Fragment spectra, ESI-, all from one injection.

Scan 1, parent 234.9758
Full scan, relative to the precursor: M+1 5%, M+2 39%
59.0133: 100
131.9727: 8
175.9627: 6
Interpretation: Fragments with one fitting formula: 59.0133 C2H3O2-. Formula candidates: C6H4ClN2O6- (score 0.19, explains 93%). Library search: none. Retention 1404 s.

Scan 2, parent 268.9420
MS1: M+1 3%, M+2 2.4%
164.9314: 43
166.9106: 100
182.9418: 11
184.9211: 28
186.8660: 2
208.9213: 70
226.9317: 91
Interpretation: Reads as inorganic or metal-containing ion. (p = 0.80). Retention 1406 s.

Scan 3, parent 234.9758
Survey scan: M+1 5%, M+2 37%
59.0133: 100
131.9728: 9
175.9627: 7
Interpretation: Fragments with one fitting formula: 59.0133 C2H3O2-. Formula candidates: C6H4ClN2O6- (score 0.21, explains 94%). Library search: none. Retention 1411 s.

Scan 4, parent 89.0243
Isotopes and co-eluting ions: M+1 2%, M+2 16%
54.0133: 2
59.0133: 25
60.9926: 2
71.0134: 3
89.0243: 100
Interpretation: Ion C3H5O3-, likely [M-H]- of C3H6O3; structure open. (p = 0.88). Retention 1412 s.
Possible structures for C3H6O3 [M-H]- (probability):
  49% 3-hydroxypropionic acid, O=C(O)CCO
  14% Dihydroxyacetone, O=C(CO)CO
  3% oxetane-2,2-diol, OC1(O)CCO1
  34% none of these
Peaks:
  m/z 59.0133 C2H3O2- (CH2O lost)
  m/z 60.9926 CHO3- (C2H4 lost)
  m/z 71.0134 C3H3O2- (H2O lost)
  m/z 89.0243 C3H5O3- (precursor)

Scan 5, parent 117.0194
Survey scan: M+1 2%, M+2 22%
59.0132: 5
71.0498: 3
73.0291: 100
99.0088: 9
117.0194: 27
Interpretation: Likely Succinic acid, O=C(O)CCC(=O)O (C4H6O4, [M-H]-). (p = 0.72). Retention 1412 s.
Possible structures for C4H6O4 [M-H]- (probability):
  72% Succinic acid, O=C(O)CCC(=O)O
  28% none of these
Peaks:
  m/z 59.0132 C2H3O2- acetate or sugar cross-ring ion
  m/z 73.0291 C3H5O2- (CO2 lost)
  m/z 99.0088 C4H3O3- (H2O lost)
  m/z 117.0194 C4H5O4- (precursor)

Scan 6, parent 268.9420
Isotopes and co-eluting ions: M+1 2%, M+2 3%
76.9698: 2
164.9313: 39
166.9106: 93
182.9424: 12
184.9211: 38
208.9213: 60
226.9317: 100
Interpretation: Reads as inorganic or metal-containing ion. (p = 0.80). Retention 1414 s.

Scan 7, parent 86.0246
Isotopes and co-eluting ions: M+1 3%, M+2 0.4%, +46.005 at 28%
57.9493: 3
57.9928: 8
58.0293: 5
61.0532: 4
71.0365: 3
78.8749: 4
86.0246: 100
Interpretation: Ion C3H4NO2-, likely [M-H]- of C3H5NO2; structure open. Retention 1415 s.

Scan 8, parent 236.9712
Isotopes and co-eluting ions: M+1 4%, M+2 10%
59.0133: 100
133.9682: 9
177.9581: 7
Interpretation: Fragments with one fitting formula: 59.0133 C2H3O2-. Formula candidates: C6H5O8S- (score 0.76, explains 84%). If right, neutral C6H6O8S, [M-H]-. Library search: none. Retention 1419 s.

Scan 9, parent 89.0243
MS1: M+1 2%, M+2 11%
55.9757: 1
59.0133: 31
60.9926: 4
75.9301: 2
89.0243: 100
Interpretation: Tentative composition C3H5O3-. (p = 0.73). Retention 1420 s.
Possible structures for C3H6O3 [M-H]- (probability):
  7% 3-hydroxypropionic acid, O=C(O)CCO
  4% oxetane-2,2-diol, OC1(O)CCO1
  89% none of these
Peaks:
  m/z 59.0133 C2H3O2- (CH2O lost)
  m/z 60.9926 CHO3- (C2H4 lost)
  m/z 89.0243 C3H5O3- (precursor)

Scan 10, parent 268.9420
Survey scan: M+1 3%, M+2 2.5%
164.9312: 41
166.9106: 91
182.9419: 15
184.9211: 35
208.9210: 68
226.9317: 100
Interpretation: Reads as inorganic or metal-containing ion. (p = 0.80). Retention 1421 s.

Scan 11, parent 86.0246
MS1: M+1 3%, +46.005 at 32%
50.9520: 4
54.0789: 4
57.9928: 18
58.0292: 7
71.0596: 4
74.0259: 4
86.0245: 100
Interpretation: Ion C3H4NO2-, likely [M-H]- of C3H5NO2; structure open. (p = 0.71). Retention 1422 s.
Possible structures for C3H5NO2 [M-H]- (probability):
  8% 4,5-dihydro-1,2-oxazol-3-ol, OC1=NOCC1
  4% Dehydroalanine, C=C(N)C(=O)O
  4% N-hydroxyprop-2-enamide, C=CC(=O)NO
  84% none of these
Peaks:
  m/z 57.9928 CNO2- (C2H4 lost)
  m/z 58.0292 C2H4NO- (CO lost)
  m/z 86.0245 C3H4NO2- (precursor)

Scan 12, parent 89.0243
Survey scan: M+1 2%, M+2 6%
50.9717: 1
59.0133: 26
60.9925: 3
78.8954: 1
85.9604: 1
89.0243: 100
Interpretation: Ion C3H5O3-, likely [M-H]- of C3H6O3; structure open. (p = 0.81). Retention 1427 s.
Possible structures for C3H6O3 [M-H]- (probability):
  34% 3-hydroxypropionic acid, O=C(O)CCO
  10% Methoxyacetic acid, COCC(=O)O
  10% oxetane-2,2-diol, OC1(O)CCO1
  46% none of these
Peaks:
  m/z 59.0133 C2H3O2- (CH2O lost)
  m/z 60.9925 CHO3- (C2H4 lost)
  m/z 89.0243 C3H5O3- (precursor)

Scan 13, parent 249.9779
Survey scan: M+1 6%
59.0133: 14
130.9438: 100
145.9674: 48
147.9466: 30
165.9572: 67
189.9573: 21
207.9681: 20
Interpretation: Reads as inorganic or metal-containing ion. (p = 0.80). Retention 1430 s.

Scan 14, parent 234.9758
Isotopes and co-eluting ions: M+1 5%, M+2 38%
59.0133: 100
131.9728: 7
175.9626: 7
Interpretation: Fragments with one fitting formula: 59.0133 C2H3O2-. Formula candidates: C6H4ClN2O6- (score 0.21, explains 94%). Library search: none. Retention 1434 s.

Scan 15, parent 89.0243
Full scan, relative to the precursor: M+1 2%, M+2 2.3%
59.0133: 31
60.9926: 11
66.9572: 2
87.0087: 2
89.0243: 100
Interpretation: Ion C3H5O3-, likely [M-H]- of C3H6O3; structure open. (p = 0.88). Retention 1442 s.
Possible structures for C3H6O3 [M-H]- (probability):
  49% 3-hydroxypropionic acid, O=C(O)CCO
  14% Dihydroxyacetone, O=C(CO)CO
  3% oxetane-2,2-diol, OC1(O)CCO1
  34% none of these
Peaks:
  m/z 59.0133 C2H3O2- (CH2O lost)
  m/z 60.9926 CHO3- (C2H4 lost)
  m/z 89.0243 C3H5O3- (precursor)

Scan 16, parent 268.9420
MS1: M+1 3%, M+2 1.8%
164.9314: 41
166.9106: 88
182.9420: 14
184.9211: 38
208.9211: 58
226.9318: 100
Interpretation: Reads as inorganic or metal-containing ion. (p = 0.80). Retention 1444 s.

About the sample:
Source: Mus musculus
Mass spectrometer: Thermo Exactive Plus Orbitrap
Time: 9 h
Method: HILIC, negative mode
Treatment: cystine starvation
Genotype: wild type
Material: bone marrow-derived macrophages
This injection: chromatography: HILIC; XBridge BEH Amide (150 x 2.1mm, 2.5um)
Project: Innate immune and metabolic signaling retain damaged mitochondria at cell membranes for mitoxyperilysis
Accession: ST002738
